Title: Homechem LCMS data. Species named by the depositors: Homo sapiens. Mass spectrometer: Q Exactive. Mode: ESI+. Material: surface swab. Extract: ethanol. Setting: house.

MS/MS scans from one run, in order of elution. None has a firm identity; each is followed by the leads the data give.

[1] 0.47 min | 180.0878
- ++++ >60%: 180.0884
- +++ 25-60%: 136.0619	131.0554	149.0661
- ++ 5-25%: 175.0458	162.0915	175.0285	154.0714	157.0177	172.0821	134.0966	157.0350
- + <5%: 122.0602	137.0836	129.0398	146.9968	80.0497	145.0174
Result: Best ion formula, uncertain: C6H14NO5+. A better scan would help confirm this.

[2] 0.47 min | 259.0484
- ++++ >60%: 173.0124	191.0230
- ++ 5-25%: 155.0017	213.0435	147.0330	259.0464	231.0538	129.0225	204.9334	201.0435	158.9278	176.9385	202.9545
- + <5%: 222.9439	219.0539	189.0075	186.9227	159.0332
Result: Reads as calcium adduct ion (CaC8H12N4O2Na+). (p = 0.51)

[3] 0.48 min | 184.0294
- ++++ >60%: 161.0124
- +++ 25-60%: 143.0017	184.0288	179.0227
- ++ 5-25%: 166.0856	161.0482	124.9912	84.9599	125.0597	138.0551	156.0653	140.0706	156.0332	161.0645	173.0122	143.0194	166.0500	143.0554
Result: Fragments with one fitting formula: 138.0551 C7H8NO2+.

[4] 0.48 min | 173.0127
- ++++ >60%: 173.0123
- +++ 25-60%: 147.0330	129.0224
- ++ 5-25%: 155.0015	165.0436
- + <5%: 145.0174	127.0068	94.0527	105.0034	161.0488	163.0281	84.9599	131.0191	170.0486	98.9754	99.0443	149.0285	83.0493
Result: Reads as calcium adduct ion (CaC5H9O4+). (p = 0.72)

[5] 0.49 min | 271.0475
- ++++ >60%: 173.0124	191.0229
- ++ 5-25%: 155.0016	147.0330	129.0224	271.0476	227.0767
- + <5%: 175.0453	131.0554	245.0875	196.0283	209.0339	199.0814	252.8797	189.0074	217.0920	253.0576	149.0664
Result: Likely metal adduct ion. (p = 0.67)

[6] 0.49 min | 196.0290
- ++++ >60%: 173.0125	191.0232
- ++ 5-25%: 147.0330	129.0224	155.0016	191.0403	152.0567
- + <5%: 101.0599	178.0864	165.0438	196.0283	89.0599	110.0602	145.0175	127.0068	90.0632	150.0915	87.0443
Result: Reads as calcium adduct ion (CaC7H10NO3+). (p = 0.83)

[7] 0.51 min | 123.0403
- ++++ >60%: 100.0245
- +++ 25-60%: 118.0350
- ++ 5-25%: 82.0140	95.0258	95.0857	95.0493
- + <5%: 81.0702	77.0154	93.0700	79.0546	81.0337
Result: Reads as magnesium adduct ion (MgC4H7N2O+). (p = 0.92)

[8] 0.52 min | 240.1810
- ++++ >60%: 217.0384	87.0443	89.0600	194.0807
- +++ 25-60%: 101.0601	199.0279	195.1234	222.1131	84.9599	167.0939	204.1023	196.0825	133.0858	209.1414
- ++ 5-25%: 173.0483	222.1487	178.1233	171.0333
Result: The ion is C10H26NO5+. A better scan would help confirm this.

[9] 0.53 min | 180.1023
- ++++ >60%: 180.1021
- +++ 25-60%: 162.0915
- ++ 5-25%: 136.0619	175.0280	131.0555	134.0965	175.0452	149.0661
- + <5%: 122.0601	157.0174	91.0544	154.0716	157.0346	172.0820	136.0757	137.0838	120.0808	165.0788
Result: The ion is C10H14NO2+.

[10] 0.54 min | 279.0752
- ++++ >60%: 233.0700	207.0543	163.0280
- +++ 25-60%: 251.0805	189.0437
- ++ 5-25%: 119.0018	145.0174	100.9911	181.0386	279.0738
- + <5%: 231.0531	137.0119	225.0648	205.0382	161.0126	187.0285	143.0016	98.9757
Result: Likely metal adduct ion. (p = 0.60)

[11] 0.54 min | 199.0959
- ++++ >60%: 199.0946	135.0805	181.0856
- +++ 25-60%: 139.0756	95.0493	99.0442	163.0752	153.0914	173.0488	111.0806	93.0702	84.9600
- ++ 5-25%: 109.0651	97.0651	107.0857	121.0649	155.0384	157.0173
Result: Candidate ion formulas, none certain: C10H15O4+ (score 0.85, explains 76%). The first would be C10H14O4 as [M+H]+. If C10H15O4+: main product ions: 181.0856 C10H13O3+, 163.0752 C10H11O2+, 153.0914 C9H13O2+, 139.0756 C8H11O2+, 135.0805 C9H11O+, 121.0649 C8H9O+, 111.0806 C7H11O+, 109.0651 C7H9O+, 107.0857 C8H11+, 99.0442 C5H7O2+, 97.0651 C6H9O+, 95.0493 C6H7O+, 93.0702 C7H9+. Mass differences fit H2O to 181.0856, 2 H2O to 163.0752, C2H4O2 to 139.0756, CH2O2 + H2O to 135.0805.

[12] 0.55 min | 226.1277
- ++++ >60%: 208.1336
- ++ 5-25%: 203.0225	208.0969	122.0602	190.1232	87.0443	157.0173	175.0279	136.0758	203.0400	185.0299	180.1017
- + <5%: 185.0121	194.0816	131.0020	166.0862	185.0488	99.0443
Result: Fragments with one fitting formula: 136.0758 C8H10NO+, 122.0602 C7H8NO+.

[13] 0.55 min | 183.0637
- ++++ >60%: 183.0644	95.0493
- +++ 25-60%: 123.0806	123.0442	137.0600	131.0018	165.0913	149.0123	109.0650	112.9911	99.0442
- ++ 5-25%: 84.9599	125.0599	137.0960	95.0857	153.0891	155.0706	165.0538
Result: Mass differences fit H2O to 165.0538. Fragments with one fitting formula: 155.0706 C8H11O3+, 125.0599 C7H9O2+, 123.0806 C8H11O+, 123.0442 C7H7O2+, 109.0650 C7H9O+, 99.0442 C5H7O2+, 95.0857 C7H11+, 95.0493 C6H7O+.

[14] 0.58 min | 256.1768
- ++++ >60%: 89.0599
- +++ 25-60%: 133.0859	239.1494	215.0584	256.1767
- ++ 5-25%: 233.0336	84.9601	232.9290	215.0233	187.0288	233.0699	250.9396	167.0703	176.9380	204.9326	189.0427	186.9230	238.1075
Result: [M+NH4]+ of C10H22O6; best candidate, uncertain: pentaethylene glycol, OCCOCCOCCOCCOCCO.

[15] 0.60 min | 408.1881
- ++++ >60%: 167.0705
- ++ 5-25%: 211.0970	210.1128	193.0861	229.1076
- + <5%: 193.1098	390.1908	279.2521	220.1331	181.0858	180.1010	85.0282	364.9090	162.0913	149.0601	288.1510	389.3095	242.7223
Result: Best ion formula, uncertain: C17H30NO10+. (p = 0.62).
Fragment ions: m/z 229.1076 C11H17O5+ | m/z 211.0970 C11H15O4+ | m/z 210.1128 C11H16NO3+ | m/z 193.0861 C11H13O3+ | m/z 167.0705 C9H11O3+
Candidates for C17H26O10 [M+NH4]+, with the chance of each: 21% COc1cc(CC(O)CO)cc(OC)c1OC1OC(CO)C(O)C(O)C1O | 79% not listed

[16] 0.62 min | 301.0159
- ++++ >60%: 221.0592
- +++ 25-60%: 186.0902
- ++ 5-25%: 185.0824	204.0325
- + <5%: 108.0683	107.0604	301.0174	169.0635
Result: Candidate ion formulas, none certain: C10H10ClN4O3S+ (score 0.36, explains 96%). Mass differences fit SO3 to 221.0592.

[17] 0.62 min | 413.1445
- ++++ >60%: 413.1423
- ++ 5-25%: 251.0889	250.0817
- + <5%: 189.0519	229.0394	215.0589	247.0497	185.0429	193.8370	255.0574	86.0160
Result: Tentatively COc1cc(CC(O)CO)cc(OC)c1OC1OC(CO)C(O)C(O)C1O or a related isomer (C17H26O10, [M+Na]+). (p = 0.61).
Fragment ions: m/z 413.1423 precursor | m/z 251.0889 C11H16NaO5+ | m/z 250.0817 C11H15NaO5+• | m/z 189.0519 C9H10NaO3+ | m/z 185.0429 C6H10NaO5+
Candidates for C17H26O10 [M+Na]+, with the chance of each: 61% COc1cc(CC(O)CO)cc(OC)c1OC1OC(CO)C(O)C(O)C1O | 39% not listed

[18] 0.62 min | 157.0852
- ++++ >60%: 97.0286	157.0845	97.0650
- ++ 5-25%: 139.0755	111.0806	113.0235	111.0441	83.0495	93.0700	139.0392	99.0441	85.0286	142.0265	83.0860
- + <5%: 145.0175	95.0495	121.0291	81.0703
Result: Mass differences fit H2O to 139.0755, CH2O2 to 111.0806, C2H6O to 111.0441, C2H4O2 to 97.0650. Fragments with one fitting formula: 113.0235 C5H5O3+, 111.0806 C7H11O+, 111.0441 C6H7O2+, 99.0441 C5H7O2+, 97.0650 C6H9O+, 97.0286 C5H5O2+, 93.0700 C7H9+, 85.0286 C4H5O2+, 83.0860 C6H11+, 83.0495 C5H7O+.

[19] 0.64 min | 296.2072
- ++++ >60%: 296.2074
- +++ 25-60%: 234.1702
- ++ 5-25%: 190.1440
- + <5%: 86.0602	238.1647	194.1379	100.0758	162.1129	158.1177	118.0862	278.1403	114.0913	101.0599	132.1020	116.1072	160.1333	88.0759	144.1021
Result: Best ion formula, uncertain: C13H30NO6+. (p = 0.63).
Fragment ions: m/z 296.2074 precursor | m/z 238.1647 C10H24NO5+ (loss of C3H6O) | m/z 234.1702 C11H24NO4+ (loss of C2H6O2) | m/z 190.1440 C9H20NO3+ | m/z 162.1129 C7H16NO3+ | m/z 160.1333 C8H18NO2+ | m/z 158.1177 C8H16NO2+ | m/z 144.1021 C7H14NO2+ | m/z 132.1020 C6H14NO2+ | m/z 118.0862 C5H12NO2+ | m/z 116.1072 C6H14NO+ | m/z 114.0913 C6H12NO+ | m/z 101.0599 C5H9O2+ | m/z 100.0758 C5H10NO+ | m/z 88.0759 C4H10NO+ | m/z 86.0602 C4H8NO+
Candidates for C13H29NO6 [M+H]+, with the chance of each: 15% 2-[3-[bis[2-(2-hydroxyethoxy)ethyl]amino]propoxy]ethanol, OCCOCCCN(CCOCCO)CCOCCO | 85% not listed

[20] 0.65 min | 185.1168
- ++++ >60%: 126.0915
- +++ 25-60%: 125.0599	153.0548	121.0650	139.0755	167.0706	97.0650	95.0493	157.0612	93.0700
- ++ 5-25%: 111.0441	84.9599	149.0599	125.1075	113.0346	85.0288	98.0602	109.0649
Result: Best ion formula, uncertain: C10H17O3+. A better scan would help confirm this. (p = 0.78).
Fragment ions: m/z 139.0755 C8H11O2+ (loss of C2H6O) | m/z 125.0599 C7H9O2+ (loss of C3H8O) | m/z 121.0650 C8H9O+ (loss of C2H8O2) | m/z 111.0441 C6H7O2+ (loss of C4H10O) | m/z 109.0649 C7H9O+ (loss of C3H8O2) | m/z 97.0650 C6H9O+ (loss of C4H8O2) | m/z 95.0493 C6H7O+ (loss of C4H10O2) | m/z 93.0700 C7H9+ (loss of C3H8O3) | m/z 85.0288 C4H5O2+

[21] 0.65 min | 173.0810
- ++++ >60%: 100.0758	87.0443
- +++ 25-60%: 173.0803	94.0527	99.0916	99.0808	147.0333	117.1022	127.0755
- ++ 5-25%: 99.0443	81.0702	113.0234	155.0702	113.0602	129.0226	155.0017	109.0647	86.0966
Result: Possibly a dimer of the ion at 87.0443. Mass differences fit H2O to 155.0702, CH2O2 to 127.0755, C2H4O2 to 113.0602, C2H2O3 to 99.0808. Fragments with one fitting formula: 127.0755 C7H11O2+, 113.0602 C6H9O2+, 113.0234 C5H5O3+, 109.0647 C7H9O+, 100.0758 C5H10NO+, 99.0916 C5H11N2+, 99.0808 C6H11O+, 99.0443 C5H7O2+, 87.0443 C4H7O2+, 81.0702 C6H9+.

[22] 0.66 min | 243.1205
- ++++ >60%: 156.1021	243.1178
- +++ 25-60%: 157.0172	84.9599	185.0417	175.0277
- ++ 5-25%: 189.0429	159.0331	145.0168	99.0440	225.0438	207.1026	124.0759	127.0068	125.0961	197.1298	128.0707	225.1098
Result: Best ion formula, uncertain: C10H20NaO5+. This ion alone may not settle the call.

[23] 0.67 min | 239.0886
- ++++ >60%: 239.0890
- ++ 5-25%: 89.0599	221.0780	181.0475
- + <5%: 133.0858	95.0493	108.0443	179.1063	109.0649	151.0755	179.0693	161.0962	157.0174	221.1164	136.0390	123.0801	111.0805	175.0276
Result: Likely formula C10H16O5 ([M+Na]+, ion C10H16NaO5+). A better scan would help confirm this. (p = 0.81).
Fragment ions: m/z 239.0890 precursor | m/z 221.0780 C10H14NaO4+ (loss of H2O) | m/z 181.0475 C7H10NaO4+ (loss of C3H6O) | m/z 151.0755 C9H11O2+ (loss of CH5NaO3) | m/z 133.0858 C6H13O3+ | m/z 123.0801 C8H11O+ | m/z 111.0805 C7H11O+ | m/z 109.0649 C7H9O+ | m/z 95.0493 C6H7O+ | m/z 89.0599 C4H9O2+

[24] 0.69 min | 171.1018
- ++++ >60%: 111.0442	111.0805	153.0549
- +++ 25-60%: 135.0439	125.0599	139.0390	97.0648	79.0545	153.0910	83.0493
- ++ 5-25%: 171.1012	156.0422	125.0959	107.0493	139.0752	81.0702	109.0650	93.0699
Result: Likely formula C9H14O3 ([M+H]+, ion C9H15O3+). (p = 0.77).
Fragment ions: m/z 171.1012 precursor | m/z 153.0910 C9H13O2+ (loss of H2O) | m/z 139.0752 C8H11O2+ (loss of CH4O) | m/z 125.0959 C8H13O+ (loss of CH2O2) | m/z 125.0599 C7H9O2+ (loss of C2H6O) | m/z 111.0805 C7H11O+ (loss of C2H4O2) | m/z 111.0442 C6H7O2+ (loss of C3H8O) | m/z 109.0650 C7H9O+ (loss of C2H6O2) | m/z 107.0493 C7H7O+ (loss of C2H8O2) | m/z 97.0648 C6H9O+ (loss of C3H6O2) | m/z 93.0699 C7H9+ (loss of C2H6O3) | m/z 83.0493 C5H7O+ (loss of C4H8O2) | m/z 81.0702 C6H9+ (loss of C3H6O3) | m/z 79.0545 C6H7+ (loss of C3H8O3)

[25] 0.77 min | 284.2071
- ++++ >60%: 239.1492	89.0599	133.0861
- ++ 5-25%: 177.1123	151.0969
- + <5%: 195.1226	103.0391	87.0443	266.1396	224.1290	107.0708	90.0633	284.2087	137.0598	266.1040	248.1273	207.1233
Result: [M+NH4]+ of C12H26O6; best candidate, uncertain: 3,6,9,12,15-Pentaoxaheptadecan-1-ol, CCOCCOCCOCCOCCOCCO. Likely class: Organooxygen compounds. (p = 0.55).
Fragment ions: m/z 284.2087 precursor | m/z 239.1492 C10H23O6+ (loss of C2H7N) | m/z 195.1226 C8H19O5+ (loss of C4H11NO) | m/z 151.0969 C6H15O4+ | m/z 133.0861 C6H13O3+ | m/z 89.0599 C4H9O2+
Candidates for C12H26O6 [M+NH4]+, with the chance of each: 55% 3,6,9,12,15-Pentaoxaheptadecan-1-ol, CCOCCOCCOCCOCCOCCO | 45% not listed
